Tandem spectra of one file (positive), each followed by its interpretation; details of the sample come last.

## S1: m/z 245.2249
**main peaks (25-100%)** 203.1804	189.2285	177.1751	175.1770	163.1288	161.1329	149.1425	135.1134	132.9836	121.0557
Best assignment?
Composition C18H29+; not identified further. This scan alone may not settle the call. Some main peaks are unassigned, so the spectrum may be mixed. RT = 1702 s

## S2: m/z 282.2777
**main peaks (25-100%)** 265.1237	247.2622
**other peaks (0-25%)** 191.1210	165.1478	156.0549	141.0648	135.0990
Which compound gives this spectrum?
Composition C18H36NO+; not identified further. Some main peaks are unassigned, so the spectrum may be mixed. RT = 1712 s

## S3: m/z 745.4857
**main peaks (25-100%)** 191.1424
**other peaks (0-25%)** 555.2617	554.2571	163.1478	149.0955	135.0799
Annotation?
Formula candidates: C43H69O10+ 0.37. Low-mass fragments fit 163.1478 C12H19+, 135.0799 C9H11O+. RT = 1750 s

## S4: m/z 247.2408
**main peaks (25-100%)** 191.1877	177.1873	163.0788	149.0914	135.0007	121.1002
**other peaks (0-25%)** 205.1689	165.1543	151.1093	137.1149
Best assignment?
Composition C18H31+; not identified further. This scan alone may not settle the call. Some main peaks are unassigned, so the spectrum may be mixed. RT = 1754 s

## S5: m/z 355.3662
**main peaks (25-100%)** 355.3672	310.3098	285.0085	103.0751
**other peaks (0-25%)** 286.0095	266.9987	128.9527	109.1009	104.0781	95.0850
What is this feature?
Likely siloxane background ion. Confidence 0.95. RT = 1757 s

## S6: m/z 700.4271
**main peaks (25-100%)** 700.4269 [C42H58N3O6+ precursor]	482.2613 [C27H36N3O5+]	264.0942	219.1733 [C15H23O+]
**other peaks (0-25%)** 221.0895	184.0727 [C9H12O4+•]	152.0061	149.0435 [C5H9O5+]	128.9533
What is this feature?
Tentative composition C42H58N3O6+. Another ion of the same compound would help confirm this. Confidence 0.62. RT = 1761 s

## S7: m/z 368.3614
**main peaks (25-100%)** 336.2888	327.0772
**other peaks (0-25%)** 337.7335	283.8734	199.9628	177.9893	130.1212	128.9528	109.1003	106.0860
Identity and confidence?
Low-mass fragments fit 109.1003 C8H13+, 106.0860 C4H12NO2+. RT = 1768 s

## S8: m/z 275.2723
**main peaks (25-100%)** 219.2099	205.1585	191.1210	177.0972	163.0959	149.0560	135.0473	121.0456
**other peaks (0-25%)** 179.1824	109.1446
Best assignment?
Composition C20H35+; not identified further. This scan alone may not settle the call. Some main peaks are unassigned, so the spectrum may be mixed. RT = 1773 s

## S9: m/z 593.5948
**main peaks (25-100%)** 310.3094 [C20H40NO+]	284.2941 [C18H38NO+]
**other peaks (0-25%)** 575.5103	293.2828 [C20H37O+]	282.2797 [C18H36NO+]	277.2181	275.2747	184.0721	149.1317 [C11H17+]	128.9529
Which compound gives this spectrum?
Tentative composition C38H77N2O2+. This scan alone may not settle the call. Confidence 0.70. RT = 1775 s

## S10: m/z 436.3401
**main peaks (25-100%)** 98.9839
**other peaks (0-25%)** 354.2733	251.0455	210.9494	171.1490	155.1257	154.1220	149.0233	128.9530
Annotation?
Tentative composition C26H46NO4+. This scan alone may not settle the call. Some main peaks are unassigned, so the spectrum may be mixed. RT = 1790 s

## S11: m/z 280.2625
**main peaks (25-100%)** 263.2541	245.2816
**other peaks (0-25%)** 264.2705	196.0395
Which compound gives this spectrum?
Composition C18H34NO+; not identified further. This scan alone may not settle the call. Some main peaks are unassigned, so the spectrum may be mixed. RT = 1794 s

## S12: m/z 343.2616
**main peaks (25-100%)** 311.2345 [C22H31O+ (CH4O lost)]	293.2141
**other peaks (0-25%)** 287.1992 [C19H27O2+ (C4H8 lost)]	283.2163	269.2265 [C20H29+ (C3H6O2 lost)]	247.1620	235.1362	229.1579 [C16H21O+ (C7H14O lost)]	215.2588	207.1304
Annotation?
Tentative composition C23H35O2+. Confidence 0.69. RT = 1799 s

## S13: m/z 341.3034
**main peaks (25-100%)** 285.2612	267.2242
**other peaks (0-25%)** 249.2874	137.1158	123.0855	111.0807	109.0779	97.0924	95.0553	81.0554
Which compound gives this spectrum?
Tentative composition C21H41O3+. This scan alone may not settle the call. Some main peaks are unassigned, so the spectrum may be mixed. RT = 1801 s

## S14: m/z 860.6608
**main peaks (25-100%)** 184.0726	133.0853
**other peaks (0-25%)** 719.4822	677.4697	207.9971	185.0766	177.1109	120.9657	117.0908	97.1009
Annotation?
Low-mass fragments fit 117.0908 C6H13O2+, 97.1009 C7H13+. RT = 1811 s

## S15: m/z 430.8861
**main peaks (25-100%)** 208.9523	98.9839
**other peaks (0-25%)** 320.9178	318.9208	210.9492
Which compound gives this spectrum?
Likely inorganic or metal-containing ion. Confidence 0.80. RT = 1813 s

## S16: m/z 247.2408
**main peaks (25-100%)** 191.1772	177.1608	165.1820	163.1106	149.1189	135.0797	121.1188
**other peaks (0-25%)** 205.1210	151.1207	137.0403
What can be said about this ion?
Composition C18H31+; not identified further. This scan alone may not settle the call. Some main peaks are unassigned, so the spectrum may be mixed. RT = 1816 s

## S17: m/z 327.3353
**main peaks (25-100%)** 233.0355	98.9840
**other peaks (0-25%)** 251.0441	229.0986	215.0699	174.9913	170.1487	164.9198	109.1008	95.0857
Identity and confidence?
Low-mass fragments fit 109.1008 C8H13+, 95.0857 C7H11+. RT = 1816 s

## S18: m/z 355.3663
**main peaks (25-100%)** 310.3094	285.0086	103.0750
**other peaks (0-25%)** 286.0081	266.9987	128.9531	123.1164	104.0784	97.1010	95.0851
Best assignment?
Likely siloxane background ion. Confidence 0.95. RT = 1822 s

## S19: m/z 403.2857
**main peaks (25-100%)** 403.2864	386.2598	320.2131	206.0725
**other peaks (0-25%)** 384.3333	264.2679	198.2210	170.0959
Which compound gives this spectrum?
Formula candidates: C25H40ClN2+ 0.24. Neutral losses: NH3 to 386.2598. Low-mass fragments fit 170.0959 C12H12N+. RT = 1834 s

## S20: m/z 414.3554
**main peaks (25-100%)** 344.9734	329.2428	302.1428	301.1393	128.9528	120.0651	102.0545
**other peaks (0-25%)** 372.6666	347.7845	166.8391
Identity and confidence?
Tentative composition C24H48NO4+. RT = 1860 s

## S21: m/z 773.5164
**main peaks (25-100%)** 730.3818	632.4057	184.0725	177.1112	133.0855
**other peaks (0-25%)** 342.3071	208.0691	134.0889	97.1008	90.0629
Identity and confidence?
Low-mass fragments fit 133.0855 C6H13O3+, 97.1008 C7H13+. Possible markers: 133.0855 (polyethylene glycol unit). RT = 1864 s

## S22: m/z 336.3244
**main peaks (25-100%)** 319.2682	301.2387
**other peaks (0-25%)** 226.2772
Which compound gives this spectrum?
Composition C22H42NO+; not identified further. This scan alone may not settle the call. Some main peaks are unassigned, so the spectrum may be mixed. RT = 1866 s

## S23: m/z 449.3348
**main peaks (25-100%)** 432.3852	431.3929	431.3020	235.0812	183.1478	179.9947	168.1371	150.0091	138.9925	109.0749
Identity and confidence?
Tentative composition C26H45N2O4+. RT = 1875 s

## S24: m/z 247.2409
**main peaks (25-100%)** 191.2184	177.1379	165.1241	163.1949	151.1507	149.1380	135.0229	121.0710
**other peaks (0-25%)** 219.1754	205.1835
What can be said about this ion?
Composition C18H31+; not identified further. This scan alone may not settle the call. Some main peaks are unassigned, so the spectrum may be mixed. RT = 1881 s

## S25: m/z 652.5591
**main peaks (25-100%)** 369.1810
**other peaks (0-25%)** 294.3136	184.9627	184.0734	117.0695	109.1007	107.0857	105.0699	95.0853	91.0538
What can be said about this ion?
Low-mass fragments fit 117.0695 C9H9+, 109.1007 C8H13+, 107.0857 C8H11+, 105.0699 C8H9+, 95.0853 C7H11+, 91.0538 C7H7+. Possible markers: 91.0538 (benzyl or tropylium). RT = 1885 s

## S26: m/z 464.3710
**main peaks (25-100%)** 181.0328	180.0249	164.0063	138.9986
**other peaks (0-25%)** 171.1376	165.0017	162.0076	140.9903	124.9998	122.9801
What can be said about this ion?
Tentative composition C28H50NO4+. This scan alone may not settle the call. Some main peaks are unassigned, so the spectrum may be mixed. RT = 1893 s

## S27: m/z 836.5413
**main peaks (25-100%)** 818.4801	793.4290	777.4709 [C43H70O10P+ (C3H9N lost)]	695.4852	651.5483
**other peaks (0-25%)** 800.6354	749.5597	738.6477	713.5608
What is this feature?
Likely the lipid PS 40:6 (C46H78NO10P, [M+H]+). This scan alone may not settle the call. Confidence 0.87. RT = 1898 s

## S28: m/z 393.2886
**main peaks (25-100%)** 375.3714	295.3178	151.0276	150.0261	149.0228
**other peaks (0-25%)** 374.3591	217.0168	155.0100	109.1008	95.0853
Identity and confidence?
Low-mass fragments fit 109.1008 C8H13+, 95.0853 C7H11+. RT = 1898 s

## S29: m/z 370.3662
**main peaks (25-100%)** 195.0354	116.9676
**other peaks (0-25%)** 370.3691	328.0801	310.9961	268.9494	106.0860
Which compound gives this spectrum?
Tentative composition C23H48NO2+. This scan alone may not settle the call. Some main peaks are unassigned, so the spectrum may be mixed. RT = 1910 s

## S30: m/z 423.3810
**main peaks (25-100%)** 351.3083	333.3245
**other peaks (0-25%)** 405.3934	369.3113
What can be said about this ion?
Tentative composition C27H51O3+. This scan alone may not settle the call. Some main peaks are unassigned, so the spectrum may be mixed. RT = 1923 s

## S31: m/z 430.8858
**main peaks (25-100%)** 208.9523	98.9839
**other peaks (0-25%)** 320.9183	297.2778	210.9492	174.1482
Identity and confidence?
Likely inorganic or metal-containing ion. Confidence 0.80. RT = 1928 s

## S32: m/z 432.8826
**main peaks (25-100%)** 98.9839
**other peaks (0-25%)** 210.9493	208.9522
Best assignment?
Likely inorganic or metal-containing ion. Confidence 0.80. RT = 1929 s

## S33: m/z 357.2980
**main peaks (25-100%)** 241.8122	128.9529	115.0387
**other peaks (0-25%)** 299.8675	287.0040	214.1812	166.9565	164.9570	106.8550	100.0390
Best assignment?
C21H41O4+; most likely C21H40O4 as [M+H]+. No structure assigned. RT = 1938 s

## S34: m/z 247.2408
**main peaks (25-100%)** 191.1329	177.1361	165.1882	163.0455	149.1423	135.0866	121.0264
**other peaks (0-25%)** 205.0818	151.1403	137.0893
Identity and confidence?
Composition C18H31+; not identified further. This scan alone may not settle the call. Some main peaks are unassigned, so the spectrum may be mixed. RT = 1943 s

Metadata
Organism: Mus musculus
MS platform: LTQ Orbitrap Velos
Preparation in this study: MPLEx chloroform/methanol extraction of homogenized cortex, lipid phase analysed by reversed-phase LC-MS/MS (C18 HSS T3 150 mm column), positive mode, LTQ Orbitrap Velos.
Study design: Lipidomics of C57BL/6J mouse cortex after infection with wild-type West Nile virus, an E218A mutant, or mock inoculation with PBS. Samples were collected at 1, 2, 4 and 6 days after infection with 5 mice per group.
Treatment: wild-type West Nile virus
Material: brain cortex
Method: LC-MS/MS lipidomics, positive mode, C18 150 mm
Strain: C57BL/6J
Extract: MPLEx chloroform/methanol, lipid phase
Time: 4 days
Project: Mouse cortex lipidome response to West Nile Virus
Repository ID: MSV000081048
